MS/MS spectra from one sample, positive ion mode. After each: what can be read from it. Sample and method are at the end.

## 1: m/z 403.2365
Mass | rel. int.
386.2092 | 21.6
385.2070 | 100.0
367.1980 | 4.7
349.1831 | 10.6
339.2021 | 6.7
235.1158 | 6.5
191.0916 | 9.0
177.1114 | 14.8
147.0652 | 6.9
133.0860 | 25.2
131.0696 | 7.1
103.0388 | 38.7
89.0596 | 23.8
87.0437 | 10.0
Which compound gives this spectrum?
Probably not a sample metabolite as such: magnesium adduct ion, MgC14H36N4O6Na+. Confidence 0.73. RT = 2.7 min

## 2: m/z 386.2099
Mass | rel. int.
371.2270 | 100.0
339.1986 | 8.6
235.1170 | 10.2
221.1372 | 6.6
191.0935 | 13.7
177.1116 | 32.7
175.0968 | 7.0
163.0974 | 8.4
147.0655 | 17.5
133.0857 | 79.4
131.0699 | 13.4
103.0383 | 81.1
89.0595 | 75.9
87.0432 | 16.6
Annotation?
Probably not a sample metabolite as such: magnesium adduct ion, MgC13H34N2O9+. Confidence 0.74. RT = 2.7 min

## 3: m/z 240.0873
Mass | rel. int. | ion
240.0861 | 100.0 | C11H14NO5+ precursor
222.0757 | 10.4 | C11H12NO4+ (loss of H2O)
181.0680 | 4.6 | 
181.0473 | 2.1 | 
180.0647 | 22.1 | C9H10NO3+ (loss of C2H4O2)
169.0494 | 2.1 | C8H9O4+ (loss of C3H5NO)
168.0670 | 7.7 | 
161.9863 | 2.3 | 
156.0662 | 30.0 | C7H10NO3+ (loss of C4H4O2)
151.0391 | 11.7 | C8H7O3+ (loss of C3H7NO2)
139.0630 | 1.9 | 
138.0528 | 8.5 | 
97.0297 | 1.9 | 
96.0432 | 3.9 | 
Which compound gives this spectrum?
Best ion formula, uncertain: C11H14NO5+. Confidence 0.83. RT = 2.7 min

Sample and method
Organism or sample type: Homo sapiens
MS platform: maXis
Study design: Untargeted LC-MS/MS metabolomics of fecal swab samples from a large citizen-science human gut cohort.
Clinical group: healthy
Extract: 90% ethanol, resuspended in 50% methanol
Material: feces
Study: AmericanGut3K dataset
Keywords: Fecal
